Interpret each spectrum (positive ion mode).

{"spectrumId": "S1", "precursorMz": 309.1801, "chargeState": "1+", "mz_array": [309.1801, 187.1328, 169.1223, 139.1116, 127.0753, 123.0552, 99.0804, 83.0856, 81.0700, 71.0858, 69.0702, 55.0547], "intensity_array": [52, 8, 6, 6, 3, 100, 10, 8, 6, 7, 3, 3], "ion": ["C16H25N2O4+ precursor", "C10H19O3+ (C6H6N2O lost)", "C10H17O2+ (C6H8N2O2 lost)", "C9H15O+ (C7H10N2O3 lost)", "", "C6H7N2O+ (C10H18O3 lost)", "C6H11O+", "C6H11+", "C6H9+", "C5H11+", "", ""]}
Call: C16H25N2O4+; most likely C16H25N2O4 as [M]+. No structure assigned. RT 2.6 min.

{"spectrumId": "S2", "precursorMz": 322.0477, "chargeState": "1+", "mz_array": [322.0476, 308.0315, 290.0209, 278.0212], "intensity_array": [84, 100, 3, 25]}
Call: Tentative formulas, best first: C15H13ClNO5+ (95% of fragment height). RT 2.8 min.

{"spectrumId": "S3", "precursorMz": 341.1544, "chargeState": "1+", "mz_array": [279.1170, 249.1068, 217.0809], "intensity_array": [44, 100, 68], "ion": ["C9H16N6NaO3+ (C2H6O2 lost)", "C8H14N6NaO2+ (C3H8O3 lost)", ""]}
Call: C11H22N6NaO5+; most likely C11H22N6O5 as [M+Na]+. No structure assigned. RT 3.1 min.
Possible structures for C11H22N6O5 [M+Na]+ (probability): COCNc1nc(N(CO)COC)nc(N(CO)COC)n1: 0.20 | COCN(CO)c1nc(NCO)nc(N(COC)COC)n1: 0.17 | none of these: 0.63

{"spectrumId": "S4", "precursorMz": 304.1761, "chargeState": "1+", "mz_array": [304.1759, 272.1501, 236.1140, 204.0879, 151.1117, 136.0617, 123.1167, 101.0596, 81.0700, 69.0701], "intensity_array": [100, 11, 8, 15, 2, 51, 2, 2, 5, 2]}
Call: Precursor loses CH4O to 272.1501, C5H8 to 236.1140. Fragments with one fitting formula: 81.0700 C6H9+. RT 3.1 min.

{"spectrumId": "S5", "precursorMz": 310.1640, "chargeState": "1+", "mz_array": [310.1641, 280.1537, 262.1433, 244.1329, 216.1383, 185.1171, 164.0705, 160.0392, 146.0600, 134.0599, 124.0392, 83.0856, 81.0700], "intensity_array": [100, 8, 13, 7, 4, 1, 13, 4, 17, 18, 27, 2, 1], "ion": ["C16H24NO5+ precursor", "C15H22NO4+ (CH2O lost)", "C15H20NO3+ (CH4O2 lost)", "C15H18NO2+ (CH6O3 lost)", "C14H18NO+ (C2H6O4 lost)", "C10H17O3+ (C6H7NO2 lost)", "C9H10NO2+ (C7H14O3 lost)", "C9H6NO2+ (C7H18O3 lost)", "C9H8NO+ (C7H16O4 lost)", "C8H8NO+ (C8H16O4 lost)", "C6H6NO2+ (C10H18O3 lost)", "C6H11+", "C6H9+"]}
Call: Tentative composition C16H24NO5+. RT 3.1 min.

{"spectrumId": "S6", "precursorMz": 431.2903, "chargeState": "1+", "mz_array": [431.2904, 413.9340, 318.7970, 299.8744, 291.9568, 286.9104, 274.3395, 266.9123, 262.7264, 258.2911, 225.0773, 193.8789, 181.1559, 172.0921, 170.8041, 166.8118, 146.0600, 143.0940, 139.0215, 112.9486, 102.0913, 84.0809, 84.0551, 79.1102, 79.0068, 78.0201, 65.9817, 61.9937, 61.9456, 58.9381, 58.0656, 52.0396], "intensity_array": [100, 5, 5, 4, 4, 4, 4, 4, 5, 5, 4, 5, 4, 4, 4, 4, 4, 5, 5, 4, 57, 15, 4, 4, 4, 4, 4, 5, 4, 4, 27, 3], "ion": ["C25H39N2O4+ precursor", "", "", "", "", "", "", "", "", "", "", "", "", "", "", "", "C9H8NO+", "", "", "", "C5H12NO+", "C5H10N+", "", "", "", "", "", "", "", "", "C3H8N+", ""]}
Call: Tentatively CN(C)CC(O)COc1ccc(C(C)(C)c2ccc(OCC(O)CN(C)C)cc2)cc1 or a related isomer (C25H38N2O4, [M+H]+). RT 3.8 min.
Possible structures for C25H38N2O4 [M+H]+ (probability): CN(C)CC(O)COc1ccc(C(C)(C)c2ccc(OCC(O)CN(C)C)cc2)cc1: 0.26 | none of these: 0.74

{"spectrumId": "S7", "precursorMz": 355.1700, "chargeState": "1+", "mz_array": [355.1701, 293.1328, 263.1224, 261.1069, 249.1069, 217.0810, 185.0547], "intensity_array": [5, 100, 11, 5, 6, 14, 4], "ion": ["C12H24N6NaO5+ precursor", "C10H18N6NaO3+ (C2H6O2 lost)", "C9H16N6NaO2+ (C3H8O3 lost)", "", "C8H14N6NaO2+ (C4H10O3 lost)", "C8H13N2O5+ (C4H11N4Na lost)", ""]}
Call: Tentative composition C12H24N6NaO5+. RT 4.0 min.
Possible structures for C12H24N6O5 [M+Na]+ (probability): COCN(COC)c1nc(NCO)nc(N(COC)COC)n1: 0.20 | COCNc1nc(N(CO)COC)nc(N(COC)COC)n1: 0.15 | none of these: 0.65

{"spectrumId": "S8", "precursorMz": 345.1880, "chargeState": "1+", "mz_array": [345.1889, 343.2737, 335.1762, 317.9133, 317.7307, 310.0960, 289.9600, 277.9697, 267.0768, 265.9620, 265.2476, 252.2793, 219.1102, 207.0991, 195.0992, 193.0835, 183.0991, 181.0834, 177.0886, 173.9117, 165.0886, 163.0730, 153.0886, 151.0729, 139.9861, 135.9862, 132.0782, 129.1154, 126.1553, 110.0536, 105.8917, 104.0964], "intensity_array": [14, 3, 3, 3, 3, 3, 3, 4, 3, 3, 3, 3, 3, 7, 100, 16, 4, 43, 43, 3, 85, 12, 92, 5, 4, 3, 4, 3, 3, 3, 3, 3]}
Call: No annotation. RT 4.4 min.

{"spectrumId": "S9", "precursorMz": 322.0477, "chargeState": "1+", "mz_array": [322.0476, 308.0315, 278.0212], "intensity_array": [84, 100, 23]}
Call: No annotation. RT 4.5 min.

{"spectrumId": "S10", "precursorMz": 401.1607, "chargeState": "1+", "mz_array": [401.1609, 383.1501, 355.1551, 272.1024, 268.1077, 254.0921, 215.0814, 199.0865, 189.1022, 187.0865, 185.0708, 173.0708, 171.0916, 170.0599, 169.0760, 159.0917, 158.0964, 156.0808, 146.0599, 144.0808, 132.0807, 130.0650], "intensity_array": [7, 4, 4, 6, 4, 13, 11, 8, 7, 10, 5, 5, 7, 9, 11, 8, 4, 18, 6, 8, 4, 100], "ion": ["C23H21N4O3+ precursor", "C23H19N4O2+ (H2O lost)", "C22H19N4O+ (CH2O2 lost)", "C14H14N3O3+ (C9H7N lost)", "", "C14H12N3O2+ (C9H9NO lost)", "C12H11N2O2+ (C11H10N2O lost)", "C12H11N2O+", "C11H13N2O+", "C11H11N2O+", "C11H9N2O+", "C10H9N2O+", "C11H11N2+", "C11H8NO+", "C11H9N2+", "C10H11N2+", "", "C11H10N+", "C9H8NO+", "C10H10N+", "C9H10N+", "C9H8N+"]}
Call: C23H21N4O3+; most likely C23H20N4O3 as [M+H]+. No structure assigned. RT 4.7 min.

{"spectrumId": "S11", "precursorMz": 493.1678, "chargeState": "1+", "mz_array": [493.1685, 475.1577, 452.0767, 451.4254, 447.1626, 446.4611, 430.9835, 405.2433, 398.7022, 377.8273, 376.2822, 352.4110, 351.2506, 333.2589, 325.0527, 322.1939, 321.2140, 307.0418, 306.1341, 300.7489, 296.8291, 290.3628, 282.8607, 279.0471, 265.2572, 221.0442, 184.8735, 184.8714, 159.1939, 121.0829, 120.9505, 105.0821, 102.8778, 100.9205, 99.8667, 84.9726], "intensity_array": [33, 60, 7, 5, 50, 6, 5, 5, 5, 5, 5, 5, 6, 5, 58, 5, 5, 100, 5, 5, 5, 5, 5, 29, 5, 5, 5, 5, 5, 5, 5, 5, 5, 5, 5, 5], "ion": ["C22H30NaO11+ precursor", "C22H28NaO10+ (H2O lost)", "", "", "C21H28NaO9+ (CH2O2 lost)", "", "", "", "", "", "", "", "", "", "C12H14NaO9+ (C10H16O2 lost)", "", "", "C12H12NaO8+ (C10H18O3 lost)", "", "", "", "", "", "C11H12NaO7+", "", "C11H9O5+", "", "", "", "", "", "", "", "", "", ""]}
Call: C22H30NaO11+; most likely C22H30O11 as [M+Na]+. No structure assigned. RT 4.8 min.

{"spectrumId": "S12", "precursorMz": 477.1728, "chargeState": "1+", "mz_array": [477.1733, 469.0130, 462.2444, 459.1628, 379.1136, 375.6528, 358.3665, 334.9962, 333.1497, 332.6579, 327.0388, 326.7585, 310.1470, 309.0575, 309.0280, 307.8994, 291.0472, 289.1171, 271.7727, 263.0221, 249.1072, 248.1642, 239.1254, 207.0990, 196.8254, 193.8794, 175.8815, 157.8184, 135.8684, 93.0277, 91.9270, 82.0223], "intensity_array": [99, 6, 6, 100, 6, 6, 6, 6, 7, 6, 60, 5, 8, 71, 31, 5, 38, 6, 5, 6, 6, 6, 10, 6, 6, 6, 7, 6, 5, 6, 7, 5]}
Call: Precursor loses H2O to 459.1628. RT 5.0 min.

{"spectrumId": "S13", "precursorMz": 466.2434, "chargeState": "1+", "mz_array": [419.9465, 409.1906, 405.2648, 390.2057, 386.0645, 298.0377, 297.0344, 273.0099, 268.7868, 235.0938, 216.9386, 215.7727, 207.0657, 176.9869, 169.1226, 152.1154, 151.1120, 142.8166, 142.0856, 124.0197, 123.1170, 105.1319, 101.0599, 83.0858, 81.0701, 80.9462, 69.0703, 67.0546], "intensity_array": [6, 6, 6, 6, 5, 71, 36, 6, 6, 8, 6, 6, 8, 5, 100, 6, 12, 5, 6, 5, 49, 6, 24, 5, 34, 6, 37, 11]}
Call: Fragments with one fitting formula: 123.1170 C9H15+, 83.0858 C6H11+, 81.0701 C6H9+, 69.0703 C5H9+, 67.0546 C5H7+. RT 5.1 min.

{"spectrumId": "S14", "precursorMz": 438.2127, "chargeState": "1+", "mz_array": [207.0655, 169.1226, 151.1120, 123.1170, 109.0651, 101.0599, 81.0702, 69.0703, 67.0547], "intensity_array": [4, 100, 12, 72, 3, 20, 55, 42, 9], "ion": ["", "C10H17O2+", "C10H15O+", "C9H15+", "", "C5H9O2+", "C6H9+", "C5H9+", "C5H7+"]}
Call: C22H32NO8+; most likely C22H28O8 as [M+NH4]+. No structure assigned. RT 5.1 min.

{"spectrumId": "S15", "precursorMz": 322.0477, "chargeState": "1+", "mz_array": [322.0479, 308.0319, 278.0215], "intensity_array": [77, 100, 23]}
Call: Not annotated. RT 5.2 min.

{"spectrumId": "S16", "precursorMz": 475.1935, "chargeState": "1+", "mz_array": [475.1946, 443.1684, 307.0786, 275.0527], "intensity_array": [32, 100, 9, 23], "ion": ["C23H32NaO9+ precursor", "C22H28NaO8+ (CH4O lost)", "C13H16NaO7+ (C10H16O2 lost)", "C12H12NaO6+"]}
Call: C23H32NaO9+; most likely C23H32O9 as [M+Na]+. No structure assigned. RT 5.8 min.

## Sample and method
Species: Methanobacterium
Acquired on: Q-Exactive
Sample metadata: treatment: unlabelled; genotype: wild type; method: Q-Exactive, MS2 high resolution
Title: Methanobacter - Natural Product screen
Tags: Natural Products, Screening, Methane Bacteria, Metabolomics
